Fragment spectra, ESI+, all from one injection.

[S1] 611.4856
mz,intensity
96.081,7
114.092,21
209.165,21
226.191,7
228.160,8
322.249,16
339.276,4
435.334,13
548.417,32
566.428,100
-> By mass alone: 114.092 C6H12NO+, 96.081 C6H10N+. Retention time: 4.8 min.

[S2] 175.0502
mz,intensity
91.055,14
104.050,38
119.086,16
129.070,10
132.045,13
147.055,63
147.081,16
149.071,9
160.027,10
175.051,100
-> C9H7N2O2+; most likely C9H6N2O2 as [M+H]+. No structure assigned. (p = 0.78). Retention time: 4.8 min.
Peaks: 175.051 precursor; 147.055 C8H7N2O+; 132.045 C8H6NO+; 104.050 C7H6N+; 91.055 C7H7+
Structure candidates for C9H6N2O2 [M+H]+, most likely first: toluene 2,6-diisocyanate, Cc1c(N=C=O)cccc1N=C=O: 0.08; Toluene diisocyanate, Cc1ccc(N=C=O)cc1N=C=O: 0.08; other: 0.84

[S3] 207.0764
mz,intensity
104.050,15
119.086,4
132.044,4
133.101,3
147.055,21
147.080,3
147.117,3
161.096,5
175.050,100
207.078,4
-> C10H11N2O3+; most likely C10H10N2O3 as [M+H]+. No structure assigned. (p = 0.72). Retention time: 4.8 min.
Peaks: 207.078 precursor; 175.050 C9H7N2O2+; 147.055 C8H7N2O+; 132.044 C8H6NO+; 104.050 C7H6N+

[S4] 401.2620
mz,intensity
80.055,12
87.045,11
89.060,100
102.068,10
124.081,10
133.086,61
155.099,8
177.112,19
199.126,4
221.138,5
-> By mass alone: 133.086 C6H13O3+, 89.060 C4H9O2+, 87.045 C4H7O2+. Often a marker: 133.086 (polyethylene glycol unit), 89.060 (polyethylene glycol unit); isomers are possible. Retention time: 4.9 min.

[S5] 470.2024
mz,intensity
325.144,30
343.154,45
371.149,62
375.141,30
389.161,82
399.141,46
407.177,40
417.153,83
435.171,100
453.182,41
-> Ion formula C22H32NO10+; adduct and structure open. Retention time: 4.9 min.

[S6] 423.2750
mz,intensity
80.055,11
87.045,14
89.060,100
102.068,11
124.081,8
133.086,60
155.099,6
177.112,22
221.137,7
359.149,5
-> By mass alone: 133.086 C6H13O3+, 89.060 C4H9O2+, 87.045 C4H7O2+. Often a marker: 133.086 (polyethylene glycol unit), 89.060 (polyethylene glycol unit); isomers are possible. Formula candidates: C24H39O6+ (score 0.14, explains 49%). Retention time: 5.0 min.

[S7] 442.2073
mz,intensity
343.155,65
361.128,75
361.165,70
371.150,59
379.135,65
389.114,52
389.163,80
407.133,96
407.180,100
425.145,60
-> C21H32NO9+; most likely C21H28O9 as [M+NH4]+. No structure assigned. (p = 0.93). Retention time: 5.0 min.
Peaks: 371.150 C21H23O6+; 361.165 C20H25O6+; 343.155 C20H23O5+

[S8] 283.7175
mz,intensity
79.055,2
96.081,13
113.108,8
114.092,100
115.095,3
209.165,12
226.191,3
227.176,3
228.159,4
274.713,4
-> Unknown. Retention time: 5.0 min.

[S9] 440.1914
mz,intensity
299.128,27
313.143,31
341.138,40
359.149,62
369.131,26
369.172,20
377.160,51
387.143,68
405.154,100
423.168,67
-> C21H30NO9+; most likely C21H26O9 as [M+NH4]+. No structure assigned. (p = 0.96). Retention time: 5.0 min.
Peaks: 377.160 C20H25O7+; 359.149 C20H23O6+; 341.138 C20H21O5+; 299.128 C18H19O4+

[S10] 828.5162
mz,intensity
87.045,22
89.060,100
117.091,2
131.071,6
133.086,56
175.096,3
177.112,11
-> Likely OCCOCCOCCOCCOCCOCCOCCOCCOCCOCCOCCOCCOCCOCCOCCOCCOCCOCCO (C36H74O19, [M+NH4]+). Likely class: Organooxygen compounds. (p = 0.70). Retention time: 5.1 min.
Peaks: 177.112 C8H17O4+ (*CCOCCOCCOCCO); 133.086 C6H13O3+ (*CCOCCOCCO); 131.071 C6H11O3+; 89.060 C4H9O2+ (*CCOCCO); 87.045 C4H7O2+
Structure candidates for C36H74O19 [M+NH4]+, most likely first: OCCOCCOCCOCCOCCOCCOCCOCCOCCOCCOCCOCCOCCOCCOCCOCCOCCOCCO: 0.70; other: 0.30

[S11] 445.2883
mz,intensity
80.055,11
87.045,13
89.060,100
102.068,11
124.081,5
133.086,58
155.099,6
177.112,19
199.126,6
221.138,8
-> By mass alone: 133.086 C6H13O3+, 89.060 C4H9O2+, 87.045 C4H7O2+. Often a marker: 133.086 (polyethylene glycol unit), 89.060 (polyethylene glycol unit); isomers are possible. Retention time: 5.1 min.

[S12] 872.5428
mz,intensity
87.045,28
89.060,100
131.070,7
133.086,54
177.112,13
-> Likely OCCOCCOCCOCCOCCOCCOCCOCCOCCOCCOCCOCCOCCOCCOCCOCCOCCOCCOCCO (C38H78O20, [M+NH4]+). Likely class: Organooxygen compounds. (p = 0.73). Retention time: 5.3 min.
Peaks: 177.112 C8H17O4+ (*CCOCCOCCOCCO); 133.086 C6H13O3+ (*CCOCCOCCO); 131.070 C6H11O3+; 89.060 C4H9O2+ (*CCOCCO); 87.045 C4H7O2+
Structure candidates for C38H78O20 [M+NH4]+, most likely first: OCCOCCOCCOCCOCCOCCOCCOCCOCCOCCOCCOCCOCCOCCOCCOCCOCCOCCOCCO: 0.73; other: 0.27

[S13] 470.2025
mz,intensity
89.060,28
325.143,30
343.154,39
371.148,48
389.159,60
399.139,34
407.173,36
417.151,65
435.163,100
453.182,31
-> C22H32NO10+; most likely C22H28O10 as [M+NH4]+. No structure assigned. Retention time: 5.3 min.

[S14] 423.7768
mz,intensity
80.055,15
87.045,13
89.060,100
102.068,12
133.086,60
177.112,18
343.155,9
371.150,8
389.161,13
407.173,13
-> By mass alone: 133.086 C6H13O3+, 89.060 C4H9O2+, 87.045 C4H7O2+. Often a marker: 133.086 (polyethylene glycol unit), 89.060 (polyethylene glycol unit); isomers are possible. Retention time: 5.3 min.

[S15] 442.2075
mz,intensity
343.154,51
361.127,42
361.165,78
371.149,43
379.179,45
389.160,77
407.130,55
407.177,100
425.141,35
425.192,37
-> C21H32NO9+; most likely C21H28O9 as [M+NH4]+. No structure assigned. (p = 0.95). Retention time: 5.4 min.
Peaks: 389.160 C21H25O7+; 371.149 C21H23O6+; 361.165 C20H25O6+; 343.154 C20H23O5+

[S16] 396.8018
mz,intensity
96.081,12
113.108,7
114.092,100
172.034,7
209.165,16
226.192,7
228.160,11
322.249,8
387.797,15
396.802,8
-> By mass alone: 114.092 C6H12NO+, 113.108 C6H13N2+, 96.081 C6H10N+. Retention time: 5.4 min.

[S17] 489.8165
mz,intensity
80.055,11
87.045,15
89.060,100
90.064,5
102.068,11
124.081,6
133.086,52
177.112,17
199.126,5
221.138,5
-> By mass alone: 133.086 C6H13O3+, 89.060 C4H9O2+, 87.045 C4H7O2+. Often a marker: 133.086 (polyethylene glycol unit), 89.060 (polyethylene glycol unit); isomers are possible. Retention time: 5.4 min.

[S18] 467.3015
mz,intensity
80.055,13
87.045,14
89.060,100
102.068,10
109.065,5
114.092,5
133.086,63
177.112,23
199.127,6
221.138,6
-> By mass alone: 133.086 C6H13O3+, 114.092 C6H12NO+, 109.065 C7H9O+, 89.060 C4H9O2+, 87.045 C4H7O2+. Often a marker: 133.086 (polyethylene glycol unit), 89.060 (polyethylene glycol unit); isomers are possible. Retention time: 5.4 min.

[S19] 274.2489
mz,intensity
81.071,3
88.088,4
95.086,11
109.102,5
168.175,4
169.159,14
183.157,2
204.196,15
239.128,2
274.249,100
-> By mass alone: 169.159 C11H21O+, 168.175 C11H22N+, 109.102 C8H13+, 88.088 C3H10N3+. Formula candidates: C14H32N3O2+ (score 0.43, explains 71%). Retention time: 5.4 min.

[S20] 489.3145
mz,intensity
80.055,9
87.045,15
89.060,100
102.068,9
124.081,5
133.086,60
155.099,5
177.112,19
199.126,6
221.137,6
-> By mass alone: 133.086 C6H13O3+, 89.060 C4H9O2+, 87.045 C4H7O2+. Often a marker: 133.086 (polyethylene glycol unit), 89.060 (polyethylene glycol unit); isomers are possible. Retention time: 5.5 min.

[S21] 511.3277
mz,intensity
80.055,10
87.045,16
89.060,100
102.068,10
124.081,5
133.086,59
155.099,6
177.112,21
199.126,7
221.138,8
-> By mass alone: 133.086 C6H13O3+, 89.060 C4H9O2+, 87.045 C4H7O2+. Often a marker: 133.086 (polyethylene glycol unit), 89.060 (polyethylene glycol unit); isomers are possible. Retention time: 5.5 min.

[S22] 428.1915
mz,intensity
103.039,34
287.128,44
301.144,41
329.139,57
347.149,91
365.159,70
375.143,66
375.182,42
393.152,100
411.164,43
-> C20H30NO9+; most likely C20H26O9 as [M+NH4]+. No structure assigned. (p = 0.93). Retention time: 5.5 min.
Peaks: 347.149 C19H23O6+; 329.139 C19H21O5+; 301.144 C18H21O4+; 287.128 C17H19O4+; 103.039 C4H7O3+

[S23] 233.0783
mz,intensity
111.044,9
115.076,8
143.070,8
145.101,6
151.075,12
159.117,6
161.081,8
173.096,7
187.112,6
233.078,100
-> C11H14NaO4+; most likely C11H14O4 as [M+Na]+. No structure assigned. (p = 0.75). Retention time: 5.5 min.
Peaks: 233.078 precursor; 161.081 C7H13O4+; 151.075 C9H11O2+; 143.070 C7H11O3+; 115.076 C6H11O2+; 111.044 C6H7O2+

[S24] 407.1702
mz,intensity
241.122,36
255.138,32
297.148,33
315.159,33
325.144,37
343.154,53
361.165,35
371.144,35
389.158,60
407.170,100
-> C21H27O8+; most likely C21H26O8 as [M+H]+. No structure assigned. Likely class: Prenol lipids. (p = 0.82). Retention time: 5.6 min.
Peaks: 407.170 precursor; 361.165 C20H25O6+; 343.154 C20H23O5+; 325.144 C20H21O4+; 315.159 C19H23O4+; 255.138 C17H19O2+; 241.122 C16H17O2+

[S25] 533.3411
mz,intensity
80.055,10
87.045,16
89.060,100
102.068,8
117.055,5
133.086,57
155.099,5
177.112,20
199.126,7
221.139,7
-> By mass alone: 133.086 C6H13O3+, 117.055 C5H9O3+, 89.060 C4H9O2+, 87.045 C4H7O2+. Often a marker: 133.086 (polyethylene glycol unit), 89.060 (polyethylene glycol unit); isomers are possible. Retention time: 5.6 min.

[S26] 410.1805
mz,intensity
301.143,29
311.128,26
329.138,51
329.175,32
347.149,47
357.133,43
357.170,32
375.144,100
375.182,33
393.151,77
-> C20H28NO8+; most likely C20H24O8 as [M+NH4]+. No structure assigned. (p = 0.95). Retention time: 5.7 min.
Peaks: 347.149 C19H23O6+; 329.138 C19H21O5+; 311.128 C19H19O4+; 301.143 C18H21O4+

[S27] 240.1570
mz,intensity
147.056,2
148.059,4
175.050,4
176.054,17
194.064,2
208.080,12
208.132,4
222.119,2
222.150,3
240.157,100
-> Mass differences fit CH4O to 208.132. Retention time: 5.7 min.

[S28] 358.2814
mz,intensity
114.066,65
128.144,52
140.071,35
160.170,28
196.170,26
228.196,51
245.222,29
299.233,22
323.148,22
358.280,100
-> By mass alone: 160.170 C9H22NO+, 140.071 C7H10NO2+, 128.144 C8H18N+, 114.066 C4H8N3O+. Formula candidates: C17H36N5O3+ (score 0.22, explains 68%). Retention time: 5.8 min.

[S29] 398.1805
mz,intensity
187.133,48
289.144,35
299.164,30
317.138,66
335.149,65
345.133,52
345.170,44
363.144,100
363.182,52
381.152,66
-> C19H28NO8+; most likely C19H24O8 as [M+NH4]+. No structure assigned. (p = 0.96). Retention time: 5.8 min.
Peaks: 345.133 C19H21O6+; 335.149 C18H23O6+; 317.138 C18H21O5+; 289.144 C17H21O4+; 187.133 C10H19O3+

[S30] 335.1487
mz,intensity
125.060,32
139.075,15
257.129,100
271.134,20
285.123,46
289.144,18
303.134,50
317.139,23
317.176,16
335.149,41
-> Ion formula probably C18H23O6+. Retention time: 5.8 min.

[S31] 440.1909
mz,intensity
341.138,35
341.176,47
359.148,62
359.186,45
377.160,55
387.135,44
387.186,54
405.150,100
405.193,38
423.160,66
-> C21H30NO9+; most likely C21H26O9 as [M+NH4]+. No structure assigned. (p = 0.94). Retention time: 5.8 min.
Peaks: 377.160 C20H25O7+; 341.138 C20H21O5+

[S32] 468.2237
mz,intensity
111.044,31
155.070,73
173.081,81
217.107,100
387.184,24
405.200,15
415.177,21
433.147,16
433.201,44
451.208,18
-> By mass alone: 155.070 C8H11O3+, 111.044 C6H7O2+. Formula candidates: C23H34NO9+ (score 0.17, explains 69%). Retention time: 5.9 min.

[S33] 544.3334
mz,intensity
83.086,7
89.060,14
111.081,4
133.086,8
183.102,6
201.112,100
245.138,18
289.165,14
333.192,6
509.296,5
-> [M+NH4]+ of C24H46O12; best candidate, uncertain: O=C(CCCCCCC(=O)OCCOCCOCCOCCO)OCCOCCOCCOCCO. Likely class: Fatty Acyls. (p = 0.62). Retention time: 6.0 min.
Peaks: 509.296 C24H45O11+; 289.165 C14H25O6+; 245.138 C12H21O5+; 201.112 C10H17O4+; 183.102 C10H15O3+; 133.086 C6H13O3+; 111.081 C7H11O+; 89.060 C4H9O2+; 83.086 C6H11+
Structure candidates for C24H46O12 [M+NH4]+, most likely first: O=C(CCCCCCC(=O)OCCOCCOCCOCCO)OCCOCCOCCOCCO: 0.62; other: 0.38

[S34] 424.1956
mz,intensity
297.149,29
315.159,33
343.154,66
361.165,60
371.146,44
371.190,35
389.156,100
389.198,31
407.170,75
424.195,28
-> C21H30NO8+; most likely C21H26O8 as [M+NH4]+. No structure assigned. (p = 0.91). Retention time: 6.1 min.
Peaks: 424.195 precursor; 407.170 C21H27O8+; 361.165 C20H25O6+; 315.159 C19H23O4+; 297.149 C19H21O3+

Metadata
Source given for the study: environmental samples
Mass spectrometer: Q Exactive
Preparation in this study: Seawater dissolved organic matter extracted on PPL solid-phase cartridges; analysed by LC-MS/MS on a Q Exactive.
Setting: coastal survey (MBHUI)
Extract: PPL solid phase extraction
Material: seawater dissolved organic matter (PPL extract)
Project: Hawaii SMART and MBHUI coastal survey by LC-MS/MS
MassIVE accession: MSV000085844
